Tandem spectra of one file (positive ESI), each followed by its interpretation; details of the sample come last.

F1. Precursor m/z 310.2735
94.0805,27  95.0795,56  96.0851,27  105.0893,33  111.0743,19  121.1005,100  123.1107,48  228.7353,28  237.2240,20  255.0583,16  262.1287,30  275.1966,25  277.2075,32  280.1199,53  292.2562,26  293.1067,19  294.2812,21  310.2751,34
Best ion formula, uncertain: C19H36NO2+. Much of the strong signal is not assigned to this ion. Observed at 1194 s.

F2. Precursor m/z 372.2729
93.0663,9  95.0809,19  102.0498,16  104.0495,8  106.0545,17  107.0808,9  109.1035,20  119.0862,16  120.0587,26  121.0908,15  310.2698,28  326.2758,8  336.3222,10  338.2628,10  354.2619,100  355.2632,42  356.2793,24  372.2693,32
Best ion formula, uncertain: C20H38NO5+. Observed at 1197 s.

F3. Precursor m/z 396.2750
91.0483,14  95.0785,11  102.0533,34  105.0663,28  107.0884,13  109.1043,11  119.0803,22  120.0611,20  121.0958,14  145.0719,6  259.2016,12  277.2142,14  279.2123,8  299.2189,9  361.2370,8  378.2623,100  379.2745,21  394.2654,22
The ion is C22H38NO5+. Observed at 1199 s.

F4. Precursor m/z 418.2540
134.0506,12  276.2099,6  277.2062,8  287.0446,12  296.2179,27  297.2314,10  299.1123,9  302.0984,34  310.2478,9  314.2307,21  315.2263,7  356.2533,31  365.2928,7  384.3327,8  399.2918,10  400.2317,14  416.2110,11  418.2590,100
The ion is C22H37NNaO5+. Another ion of the same compound would help confirm this. Observed at 1199 s.

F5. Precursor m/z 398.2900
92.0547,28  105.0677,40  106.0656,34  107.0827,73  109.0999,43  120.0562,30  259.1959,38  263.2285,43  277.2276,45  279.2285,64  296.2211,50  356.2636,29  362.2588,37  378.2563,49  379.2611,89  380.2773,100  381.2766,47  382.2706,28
Best ion formula, uncertain: C22H40NO5+. Observed at 1202 s.

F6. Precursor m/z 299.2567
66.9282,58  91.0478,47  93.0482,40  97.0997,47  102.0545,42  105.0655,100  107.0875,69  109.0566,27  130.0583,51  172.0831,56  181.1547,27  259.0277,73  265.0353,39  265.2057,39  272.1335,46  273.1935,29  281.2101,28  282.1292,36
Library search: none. Formula: undetermined. Small ions: 97.0997 C7H13+. Observed at 1211 s.

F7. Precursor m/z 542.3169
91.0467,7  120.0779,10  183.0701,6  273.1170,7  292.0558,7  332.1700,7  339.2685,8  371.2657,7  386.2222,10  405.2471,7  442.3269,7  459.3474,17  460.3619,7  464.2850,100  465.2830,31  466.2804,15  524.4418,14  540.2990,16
Tentatively CC(=O)OC1CCC2(C)C(C1)CC(O)C1C2CCC2(C)C(C(C)CCC(=O)NCCS(=O)(=O)O)CCC12 (C28H47NO7S, [M+H]+). Estimated probability 0.68. Observed at 1212 s.
Annotated peaks: m/z 332.1700 C15H26NO7+ | m/z 386.2222 C16H36NO7S+ | m/z 442.3269 C28H44NO3+ loss of H4O4S | m/z 464.2850 C26H42NO4S+ loss of C2H6O3
Structure candidates for C28H47NO7S [M+H]+, most likely first: 0.68 CC(=O)OC1CCC2(C)C(C1)CC(O)C1C2CCC2(C)C(C(C)CCC(=O)NCCS(=O)(=O)O)CCC12 | 0.32 other

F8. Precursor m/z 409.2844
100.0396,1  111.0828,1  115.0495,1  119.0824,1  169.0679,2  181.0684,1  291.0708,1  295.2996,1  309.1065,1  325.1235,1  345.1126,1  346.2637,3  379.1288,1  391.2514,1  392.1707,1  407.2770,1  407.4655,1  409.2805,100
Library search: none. Formula: undetermined. Small ions: 100.0396 C4H6NO2+. Observed at 1213 s.

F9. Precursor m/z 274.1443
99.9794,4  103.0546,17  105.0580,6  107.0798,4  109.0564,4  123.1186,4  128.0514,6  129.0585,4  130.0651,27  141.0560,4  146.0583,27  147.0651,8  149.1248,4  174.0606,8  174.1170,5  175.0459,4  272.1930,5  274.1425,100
C16H20NO3+; most likely C16H19NO3 as [M+H]+. No structure assigned. Estimated probability 0.81. Observed at 1219 s.
Annotated peaks: m/z 103.0546 C8H7+ | m/z 130.0651 C9H8N+ | m/z 146.0583 C9H8NO+ | m/z 274.1425 C16H20NO3+ precursor

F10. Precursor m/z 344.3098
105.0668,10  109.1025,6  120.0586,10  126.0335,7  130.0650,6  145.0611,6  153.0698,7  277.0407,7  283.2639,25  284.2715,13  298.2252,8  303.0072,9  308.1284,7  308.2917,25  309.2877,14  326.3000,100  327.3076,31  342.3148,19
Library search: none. Formula: undetermined. Neutral losses: H2O to 326.3000. Small ions: 109.1025 C8H13+. Observed at 1220 s.

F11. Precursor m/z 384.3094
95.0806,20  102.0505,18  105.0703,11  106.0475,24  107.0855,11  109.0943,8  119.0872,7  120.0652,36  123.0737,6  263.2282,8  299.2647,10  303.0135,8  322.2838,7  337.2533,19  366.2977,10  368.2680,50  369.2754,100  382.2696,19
The ion is C22H42NO4+. Another ion of the same compound would help confirm this. Much of the strong signal is not assigned to this ion. Observed at 1223 s.

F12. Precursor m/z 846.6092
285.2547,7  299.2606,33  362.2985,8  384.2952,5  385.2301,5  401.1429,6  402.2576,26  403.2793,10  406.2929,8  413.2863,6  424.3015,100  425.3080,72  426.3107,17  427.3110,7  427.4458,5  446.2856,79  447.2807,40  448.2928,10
Best ion formula, uncertain: C50H85O10+. What was isolated is the M+1 isotope of that ion. Estimated probability 0.65. Observed at 1227 s.

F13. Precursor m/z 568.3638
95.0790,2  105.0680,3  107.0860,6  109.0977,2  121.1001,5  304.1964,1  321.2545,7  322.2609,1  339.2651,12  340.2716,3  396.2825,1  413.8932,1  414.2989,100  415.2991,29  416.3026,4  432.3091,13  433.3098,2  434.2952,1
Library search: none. Tentative formulas, best first: C34H50NO6+ (score 0.33, explains 89%); C27H55NO9P+ (score 0.14, explains 91%). Small ions: 107.0860 C8H11+. Observed at 1228 s.

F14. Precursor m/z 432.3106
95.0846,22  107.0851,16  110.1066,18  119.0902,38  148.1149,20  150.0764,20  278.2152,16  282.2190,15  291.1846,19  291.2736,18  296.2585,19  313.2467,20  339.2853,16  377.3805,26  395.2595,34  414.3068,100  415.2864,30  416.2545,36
Best ion formula, uncertain: C24H43NNaO4+. Another ion of the same compound would help confirm this. Much of the strong signal is not assigned to this ion. Observed at 1228 s.

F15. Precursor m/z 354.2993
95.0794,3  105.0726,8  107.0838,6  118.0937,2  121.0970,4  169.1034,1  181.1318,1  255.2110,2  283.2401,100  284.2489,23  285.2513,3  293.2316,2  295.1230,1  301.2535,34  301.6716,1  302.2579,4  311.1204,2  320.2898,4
Best ion formula, uncertain: C21H40NO3+. Class: Steroids and steroid derivatives. Estimated probability 0.61. Observed at 1234 s.
Annotated peaks: m/z 107.0838 C8H11+ | m/z 283.2401 C21H31+ loss of H9NO3 | m/z 301.2535 C21H33O+ loss of 2 H2O + NH3
Structure candidates for C21H36O3 [M+NH4]+, most likely first: 0.20 CC(O)C1CCC2C3CCC4CC(O)CCC4(C)C3C(O)CC12C | 0.07 CCC1CCC2C3C(O)CC4CC(O)CCC4(C)C3CC(O)C12C | 0.04 CC(O)C1CCC2C3CC(O)C4CC(O)CCC4(C)C3CCC12C | 0.69 other

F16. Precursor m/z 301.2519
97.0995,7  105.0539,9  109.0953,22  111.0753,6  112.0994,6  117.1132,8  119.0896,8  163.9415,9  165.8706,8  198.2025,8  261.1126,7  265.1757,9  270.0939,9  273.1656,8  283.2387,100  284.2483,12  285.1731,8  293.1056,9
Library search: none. Tentative formulas, best first: C21H33O+ (score 0.52, explains 25%); C16H33N2O3+ (score 0.20, explains 40%). If C21H33O+: fragment formulas: 283.2387 C21H31+, 97.0995 C7H13+. Neutral losses: H2O to 283.2387. Observed at 1235 s.

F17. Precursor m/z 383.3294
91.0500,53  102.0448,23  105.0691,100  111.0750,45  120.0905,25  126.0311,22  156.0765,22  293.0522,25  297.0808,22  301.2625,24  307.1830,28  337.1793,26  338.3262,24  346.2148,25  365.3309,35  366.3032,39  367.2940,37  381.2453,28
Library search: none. Formula: undetermined. Neutral losses: NH3 to 366.3032. Observed at 1236 s.

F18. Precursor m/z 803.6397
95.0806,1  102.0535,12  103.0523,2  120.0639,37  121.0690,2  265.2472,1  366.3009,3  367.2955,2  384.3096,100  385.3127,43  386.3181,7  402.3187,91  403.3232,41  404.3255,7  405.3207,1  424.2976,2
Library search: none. Formula: undetermined. Small ions: 120.0639 C4H10NO3+, 102.0535 C4H8NO2+. Observed at 1240 s.

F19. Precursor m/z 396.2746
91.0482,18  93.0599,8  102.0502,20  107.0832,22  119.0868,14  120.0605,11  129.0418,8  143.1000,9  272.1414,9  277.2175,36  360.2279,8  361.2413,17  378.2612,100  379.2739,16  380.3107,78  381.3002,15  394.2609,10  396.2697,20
Best ion formula, uncertain: C22H38NO5+. Estimated probability 0.81. Observed at 1247 s.
Annotated peaks: m/z 107.0832 C8H11+ | m/z 119.0868 C9H11+ | m/z 277.2175 C18H29O2+ | m/z 378.2612 C22H36NO4+ loss of H2O | m/z 396.2697 C22H38NO5+ precursor

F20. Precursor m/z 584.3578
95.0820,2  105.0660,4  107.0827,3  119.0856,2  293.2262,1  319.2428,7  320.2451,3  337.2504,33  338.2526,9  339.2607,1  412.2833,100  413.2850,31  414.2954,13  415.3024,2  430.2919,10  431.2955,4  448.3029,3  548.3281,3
Best ion formula, uncertain: C34H50NO7+. Estimated probability 0.52. Observed at 1253 s.
Annotated peaks: m/z 337.2504 C24H33O+ | m/z 412.2833 C26H38NO3+ | m/z 430.2919 C26H40NO4+

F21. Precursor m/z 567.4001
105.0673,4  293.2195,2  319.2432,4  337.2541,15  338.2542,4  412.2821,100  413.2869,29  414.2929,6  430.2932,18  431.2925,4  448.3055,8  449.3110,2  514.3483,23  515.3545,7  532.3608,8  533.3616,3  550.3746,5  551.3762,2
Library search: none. Tentative formulas, best first: C31H55N2O7+ (score 0.56, explains 91%). If C31H55N2O7+: peaks explained: 550.3746 C31H52NO7+, 532.3608 C31H50NO6+, 514.3483 C31H48NO5+, 448.3055 C26H42NO5+, 337.2541 C17H37O6+. Observed at 1255 s.

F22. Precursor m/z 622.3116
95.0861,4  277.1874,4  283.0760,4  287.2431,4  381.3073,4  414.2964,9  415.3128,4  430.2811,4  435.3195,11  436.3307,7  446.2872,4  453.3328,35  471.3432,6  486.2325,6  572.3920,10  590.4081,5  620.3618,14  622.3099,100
C34H49KNO7+; most likely C34H49NO7 as [M+K]+. No structure assigned. Another ion of the same compound would help confirm this. Estimated probability 0.75. Observed at 1256 s.
Annotated peaks: m/z 95.0861 C7H11+ | m/z 283.0760 C20H11O2+ | m/z 435.3195 C30H43O2+ | m/z 453.3328 C30H45O3+ | m/z 471.3432 C30H47O4+ | m/z 486.2325 C29H37KNO3+ | m/z 622.3099 C34H49KNO7+ precursor

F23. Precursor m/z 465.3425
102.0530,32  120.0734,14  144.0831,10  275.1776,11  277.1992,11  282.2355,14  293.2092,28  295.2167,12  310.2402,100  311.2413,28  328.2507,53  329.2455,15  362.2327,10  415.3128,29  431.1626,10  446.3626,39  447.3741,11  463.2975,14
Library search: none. Formula: undetermined. Small ions: 102.0530 C4H8NO2+. Observed at 1263 s.

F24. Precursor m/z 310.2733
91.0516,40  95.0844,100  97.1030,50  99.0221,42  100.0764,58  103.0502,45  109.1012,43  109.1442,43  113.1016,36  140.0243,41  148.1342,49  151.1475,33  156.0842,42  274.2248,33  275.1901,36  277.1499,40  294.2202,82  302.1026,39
Best ion formula, uncertain: C19H36NO2+. Much of the strong signal is not assigned to this ion. Observed at 1267 s.

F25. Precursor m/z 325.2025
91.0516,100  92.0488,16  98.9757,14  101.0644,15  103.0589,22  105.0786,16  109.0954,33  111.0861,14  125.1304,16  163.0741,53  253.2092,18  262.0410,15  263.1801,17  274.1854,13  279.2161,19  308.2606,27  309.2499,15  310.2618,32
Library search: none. Formula: undetermined. Small ions: 125.1304 C9H17+. Observed at 1268 s.

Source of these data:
Organism or sample type: Bacteria (unidentified marine isolate)
Mass spectrometer: micrOTOF-Q II
Preparation in this study: Cultures in A1 liquid medium extracted with ethyl acetate; reverse phase C18 LC-MS on micrOTOF-Q II, electrospray positive mode.
Insecticidal activity class: C
Extract: ethyl acetate
Method: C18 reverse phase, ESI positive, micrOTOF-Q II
Medium: A1 liquid medium
Material: bacterial culture extract
Project: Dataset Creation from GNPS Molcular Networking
Tags: Marine, Bacteria
